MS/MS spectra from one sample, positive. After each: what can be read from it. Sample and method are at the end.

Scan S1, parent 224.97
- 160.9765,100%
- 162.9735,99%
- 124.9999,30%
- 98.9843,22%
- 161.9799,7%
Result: Likely inorganic or metal-containing ion. (p = 0.80). Observed at 16.3 min.

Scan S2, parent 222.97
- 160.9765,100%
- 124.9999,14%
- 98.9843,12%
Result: Probably not a sample metabolite as such: calcium adduct ion, CaC8H6NO2Cl+. (p = 0.63). Observed at 16.4 min.

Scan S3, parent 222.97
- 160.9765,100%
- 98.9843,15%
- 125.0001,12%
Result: Probably not a sample metabolite as such: calcium adduct ion, CaC8H6NO2Cl+. (p = 0.63). Observed at 17.1 min.

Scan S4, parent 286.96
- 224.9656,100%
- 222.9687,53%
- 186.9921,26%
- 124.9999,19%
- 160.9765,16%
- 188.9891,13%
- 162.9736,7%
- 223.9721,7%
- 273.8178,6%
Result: Likely inorganic or metal-containing ion. (p = 0.80). Observed at 17.2 min.

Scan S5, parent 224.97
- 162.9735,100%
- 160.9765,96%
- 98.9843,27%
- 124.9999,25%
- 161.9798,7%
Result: Likely inorganic or metal-containing ion. (p = 0.80). Observed at 17.2 min.

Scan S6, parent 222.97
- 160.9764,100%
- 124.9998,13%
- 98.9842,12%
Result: Probably not a sample metabolite as such: calcium adduct ion, CaC8H6NO2Cl+. (p = 0.63). Observed at 17.5 min.

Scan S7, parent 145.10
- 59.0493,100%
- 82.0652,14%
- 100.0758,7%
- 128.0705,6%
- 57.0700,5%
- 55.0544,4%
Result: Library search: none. Formula: undetermined. Fragments with one fitting formula: 57.0700 C4H9+. Observed at 17.7 min.

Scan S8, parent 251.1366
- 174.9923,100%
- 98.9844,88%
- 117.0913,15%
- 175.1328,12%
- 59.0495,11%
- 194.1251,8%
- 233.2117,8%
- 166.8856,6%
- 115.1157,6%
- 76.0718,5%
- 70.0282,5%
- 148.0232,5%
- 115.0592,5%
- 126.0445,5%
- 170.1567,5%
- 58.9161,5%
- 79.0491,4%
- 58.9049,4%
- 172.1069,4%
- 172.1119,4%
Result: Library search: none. Formula: undetermined. Fragments with one fitting formula: 117.0913 C6H13O2+, 70.0282 C3H4NO+, 59.0495 C3H7O+. Observed at 17.8 min.

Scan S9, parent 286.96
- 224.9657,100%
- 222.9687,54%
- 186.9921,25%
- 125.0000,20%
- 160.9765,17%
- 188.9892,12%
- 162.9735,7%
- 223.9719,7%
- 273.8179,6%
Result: Likely inorganic or metal-containing ion. (p = 0.80). Observed at 17.8 min.

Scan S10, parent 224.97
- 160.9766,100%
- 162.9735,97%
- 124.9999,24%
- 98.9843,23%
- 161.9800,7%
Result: Likely inorganic or metal-containing ion. (p = 0.80). Observed at 18.1 min.

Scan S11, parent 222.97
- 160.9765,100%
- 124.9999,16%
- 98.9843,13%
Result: Probably not a sample metabolite as such: calcium adduct ion, CaC8H6NO2Cl+. (p = 0.63). Observed at 18.2 min.

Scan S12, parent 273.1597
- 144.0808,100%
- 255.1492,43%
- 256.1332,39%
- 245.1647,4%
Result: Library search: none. Formula: undetermined. Fragments with one fitting formula: 144.0808 C10H10N+. Observed at 18.3 min.

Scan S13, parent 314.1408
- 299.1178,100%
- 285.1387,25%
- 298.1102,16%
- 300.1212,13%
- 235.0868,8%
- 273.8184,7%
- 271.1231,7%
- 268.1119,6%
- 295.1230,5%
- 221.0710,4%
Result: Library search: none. Formula: undetermined. Observed at 18.6 min.

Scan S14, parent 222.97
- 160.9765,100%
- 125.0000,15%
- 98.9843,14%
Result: Probably not a sample metabolite as such: calcium adduct ion, CaC8H6NO2Cl+. (p = 0.63). Observed at 19.0 min.

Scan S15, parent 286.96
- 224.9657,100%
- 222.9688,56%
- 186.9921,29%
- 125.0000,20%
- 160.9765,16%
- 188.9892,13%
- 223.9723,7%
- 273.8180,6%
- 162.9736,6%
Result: Likely inorganic or metal-containing ion. (p = 0.80). Observed at 19.0 min.

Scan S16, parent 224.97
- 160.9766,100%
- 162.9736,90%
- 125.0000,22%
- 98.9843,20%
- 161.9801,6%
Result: Likely inorganic or metal-containing ion. (p = 0.80). Observed at 19.0 min.

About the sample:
Species named by the depositors: Bacteria
Acquired on: LTQ Orbitrap
Medium: ISP-2 broth with sea salt
Strain: isolate KP128
Material: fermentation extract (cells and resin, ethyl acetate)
Method: LTQ Orbitrap positive mode
Data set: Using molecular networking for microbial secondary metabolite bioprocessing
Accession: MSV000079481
